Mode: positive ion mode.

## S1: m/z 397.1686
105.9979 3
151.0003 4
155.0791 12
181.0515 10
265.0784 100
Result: C15H26N4NaO7+; most likely C15H26N4O7 as [M+Na]+. No structure assigned. Another ion of the same compound would help confirm this. Elutes at 461 s.
Fragment ions: 155.0791 C5H12N2NaO2+; 181.0515 C12H7NO+•; 265.0784 C10H14N2NaO5+

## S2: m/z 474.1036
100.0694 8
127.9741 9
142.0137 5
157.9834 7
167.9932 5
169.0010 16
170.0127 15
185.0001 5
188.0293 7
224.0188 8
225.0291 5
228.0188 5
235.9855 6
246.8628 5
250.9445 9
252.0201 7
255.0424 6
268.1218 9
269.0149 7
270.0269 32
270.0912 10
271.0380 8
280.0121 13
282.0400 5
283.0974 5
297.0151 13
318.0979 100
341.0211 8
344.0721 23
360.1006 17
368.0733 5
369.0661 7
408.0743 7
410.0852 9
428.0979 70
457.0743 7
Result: Likely metal adduct ion. This scan alone may not settle the call. Elutes at 402 s.

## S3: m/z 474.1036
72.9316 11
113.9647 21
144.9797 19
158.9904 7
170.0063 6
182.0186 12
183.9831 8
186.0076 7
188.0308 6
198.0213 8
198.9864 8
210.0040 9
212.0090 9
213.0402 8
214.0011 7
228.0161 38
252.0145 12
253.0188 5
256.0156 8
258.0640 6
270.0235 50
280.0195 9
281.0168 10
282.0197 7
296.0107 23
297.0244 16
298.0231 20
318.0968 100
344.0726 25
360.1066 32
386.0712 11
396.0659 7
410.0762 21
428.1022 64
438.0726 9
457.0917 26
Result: Likely metal adduct ion. This scan alone may not settle the call. Elutes at 464 s.

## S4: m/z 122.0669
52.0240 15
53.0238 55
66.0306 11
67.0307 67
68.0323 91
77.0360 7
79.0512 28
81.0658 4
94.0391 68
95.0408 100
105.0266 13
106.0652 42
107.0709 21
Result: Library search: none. No confident formula. Elutes at 413 s.

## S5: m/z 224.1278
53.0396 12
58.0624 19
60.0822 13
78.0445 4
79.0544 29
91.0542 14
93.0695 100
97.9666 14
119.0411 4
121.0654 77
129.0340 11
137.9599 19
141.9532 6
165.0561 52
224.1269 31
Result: Ion formula C12H18NO3+; adduct and structure open. This scan alone may not settle the call. Elutes at 437 s.

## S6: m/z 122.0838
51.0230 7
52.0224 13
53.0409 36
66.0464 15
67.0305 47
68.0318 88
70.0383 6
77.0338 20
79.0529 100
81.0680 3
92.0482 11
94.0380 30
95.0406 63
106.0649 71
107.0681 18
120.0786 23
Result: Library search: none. No confident formula. Fragments with one fitting formula: 106.0649 C7H8N+, 92.0482 C6H6N+, 51.0230 C4H3+. Elutes at 447 s.

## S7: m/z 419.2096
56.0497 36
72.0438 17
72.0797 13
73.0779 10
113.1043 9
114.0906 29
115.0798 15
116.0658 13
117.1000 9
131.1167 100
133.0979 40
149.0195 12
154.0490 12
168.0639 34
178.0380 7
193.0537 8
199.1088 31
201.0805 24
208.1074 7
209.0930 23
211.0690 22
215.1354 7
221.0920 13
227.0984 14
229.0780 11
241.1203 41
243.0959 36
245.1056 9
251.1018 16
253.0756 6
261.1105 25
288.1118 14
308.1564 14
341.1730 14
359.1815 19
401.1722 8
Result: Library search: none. No confident formula. Fragments with one fitting formula: 72.0797 C4H10N+, 72.0438 C3H6NO+, 56.0497 C3H6N+. Elutes at 407 s.

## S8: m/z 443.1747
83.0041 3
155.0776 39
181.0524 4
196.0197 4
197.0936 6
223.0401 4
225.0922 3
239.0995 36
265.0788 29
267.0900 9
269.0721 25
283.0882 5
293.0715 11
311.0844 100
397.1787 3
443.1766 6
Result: Likely Schizokinen, CC(=O)N(O)CCCNC(=O)CC(O)(CC(=O)NCCCN(O)C(C)=O)C(=O)O (C16H28N4O9, [M+Na]+). Elutes at 422 s.
Fragment ions: 239.0995 C9H16N2NaO4+; 265.0788 C10H14N2NaO5+; 267.0900 C5H16N4NaO7+; 443.1766 C16H28N4NaO9+ (precursor)
Candidates for C16H28N4O9 [M+Na]+, with the chance of each: Schizokinen, CC(=O)N(O)CCCNC(=O)CC(O)(CC(=O)NCCCN(O)C(C)=O)C(=O)O, p=0.72; CC(CCN(O)C=O)NC(=O)CC(O)(CC(=O)NC(C)CCN(O)C=O)C(=O)O, p=0.06; not listed, p=0.22

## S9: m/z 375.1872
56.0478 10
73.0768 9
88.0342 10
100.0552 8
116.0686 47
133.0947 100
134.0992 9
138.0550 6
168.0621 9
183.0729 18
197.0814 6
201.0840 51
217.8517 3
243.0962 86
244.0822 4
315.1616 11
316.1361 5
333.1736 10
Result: C15H27N4O7+; most likely C15H26N4O7 as [M+H]+. No structure assigned. Elutes at 407 s.

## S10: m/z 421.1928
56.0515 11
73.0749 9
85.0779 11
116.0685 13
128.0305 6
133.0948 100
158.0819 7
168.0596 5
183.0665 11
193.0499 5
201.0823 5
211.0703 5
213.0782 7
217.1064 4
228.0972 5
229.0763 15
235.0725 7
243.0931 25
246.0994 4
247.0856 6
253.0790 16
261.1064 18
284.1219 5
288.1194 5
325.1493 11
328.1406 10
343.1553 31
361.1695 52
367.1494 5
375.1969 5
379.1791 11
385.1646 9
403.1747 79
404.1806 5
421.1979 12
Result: Ion formula C16H29N4O9+; adduct and structure open. Elutes at 467 s.

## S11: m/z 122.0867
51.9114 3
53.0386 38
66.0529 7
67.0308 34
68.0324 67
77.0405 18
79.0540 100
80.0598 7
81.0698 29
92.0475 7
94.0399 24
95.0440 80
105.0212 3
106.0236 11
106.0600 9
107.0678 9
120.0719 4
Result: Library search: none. No confident formula. Elutes at 448 s.

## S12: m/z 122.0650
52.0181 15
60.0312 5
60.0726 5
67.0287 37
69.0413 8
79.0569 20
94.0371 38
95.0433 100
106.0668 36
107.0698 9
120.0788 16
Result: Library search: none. No confident formula. Elutes at 411 s.

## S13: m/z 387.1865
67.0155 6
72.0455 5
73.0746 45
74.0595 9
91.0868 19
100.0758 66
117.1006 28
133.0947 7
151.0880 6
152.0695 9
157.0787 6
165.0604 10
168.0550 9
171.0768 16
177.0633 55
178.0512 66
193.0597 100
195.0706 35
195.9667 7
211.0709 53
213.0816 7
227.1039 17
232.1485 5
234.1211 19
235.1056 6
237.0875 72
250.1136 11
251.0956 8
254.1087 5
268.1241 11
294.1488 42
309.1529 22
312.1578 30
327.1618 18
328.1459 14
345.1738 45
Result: Tentative composition C16H27N4O7+. This scan alone may not settle the call. Elutes at 450 s.
Fragment ions: 74.0595 C3H8NO+; 91.0868 C3H11N2O+; 100.0758 C5H10NO+; 152.0695 C8H10NO2+; 168.0550 C10H6N3+; 193.0597 C9H9N2O3+; 195.0706 C4H11N4O5+; 211.0709 C9H11N2O4+; 213.0816 C4H13N4O6+; 227.1039 C13H13N3O+•; 235.1056 C12H15N2O3+; 237.0875 C14H11N3O+•; 309.1529 C14H21N4O4+; 345.1738 C14H25N4O6+

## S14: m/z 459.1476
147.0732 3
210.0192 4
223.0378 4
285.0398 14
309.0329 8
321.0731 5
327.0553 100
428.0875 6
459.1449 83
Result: Ion formula C16H28KN4O9+; adduct and structure open. Another ion of the same compound would help confirm this. Elutes at 432 s.

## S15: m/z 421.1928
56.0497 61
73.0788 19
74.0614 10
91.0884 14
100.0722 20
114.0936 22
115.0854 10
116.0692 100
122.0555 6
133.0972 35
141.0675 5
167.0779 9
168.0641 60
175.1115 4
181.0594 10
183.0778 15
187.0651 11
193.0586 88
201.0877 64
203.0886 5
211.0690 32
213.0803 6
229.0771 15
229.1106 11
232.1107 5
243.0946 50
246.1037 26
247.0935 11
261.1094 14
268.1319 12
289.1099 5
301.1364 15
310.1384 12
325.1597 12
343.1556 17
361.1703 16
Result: Likely Schizokinen, CC(=O)N(O)CCCNC(=O)CC(O)(CC(=O)NCCCN(O)C(C)=O)C(=O)O (C16H28N4O9, [M+H]+). Elutes at 416 s.
Fragment ions: 56.0497 C3H6N+; 115.0854 C5H11N2O+; 116.0692 C5H10NO2+ from *CCCN(O)C(C)=O; 133.0972 C5H13N2O2+ from *NCCCN(O)C(C)=O; 168.0641 C8H10NO3+; 175.1115 C12H15O+; 181.0594 C8H9N2O3+; 183.0778 C11H9N3+•; 201.0877 C11H11N3O+•; 229.0771 C4H13N4O7+; 261.1094 C13H15N3O3+•; 310.1384 C14H20N3O5+; 325.1597 C12H25N2O8+; 361.1703 C14H25N4O7+
Candidates for C16H28N4O9 [M+H]+, with the chance of each: Schizokinen, CC(=O)N(O)CCCNC(=O)CC(O)(CC(=O)NCCCN(O)C(C)=O)C(=O)O, p=0.74; CC(=O)N(O)CCCNC(=O)CC(O)(CC(=O)O)C(=O)NCCCN(O)C(C)=O (in silico), p=0.05; not listed, p=0.21

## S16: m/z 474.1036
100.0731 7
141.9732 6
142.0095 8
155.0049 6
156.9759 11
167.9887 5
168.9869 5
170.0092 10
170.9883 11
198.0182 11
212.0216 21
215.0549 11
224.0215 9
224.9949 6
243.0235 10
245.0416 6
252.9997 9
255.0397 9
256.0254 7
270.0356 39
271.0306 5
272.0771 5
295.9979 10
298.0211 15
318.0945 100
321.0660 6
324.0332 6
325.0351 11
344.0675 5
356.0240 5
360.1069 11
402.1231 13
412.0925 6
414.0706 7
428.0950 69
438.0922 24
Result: Likely metal adduct ion. This scan alone may not settle the call. Elutes at 444 s.

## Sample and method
Acquired on: 6530A Q-TOF LC/MS
Preparation in this study: Standards analysed by LC-MS/MS on an Agilent 6530A Q-TOF with collision energies of 10, 20 and 30 eV.
Study design: MS2 spectra of purified schizokinen and its analogues (schizokinen, schizokinen A, N-deoxy-schizokinen, N-deoxy-schizokinen A) were acquired at three collision energies for molecular networking. The runs are standards named by precursor m/z.
Material: schizokinen (precursor m/z 421)
Run type: standard
Data set: Schizokinen and its analogues - MS2 - molecular networking
Repository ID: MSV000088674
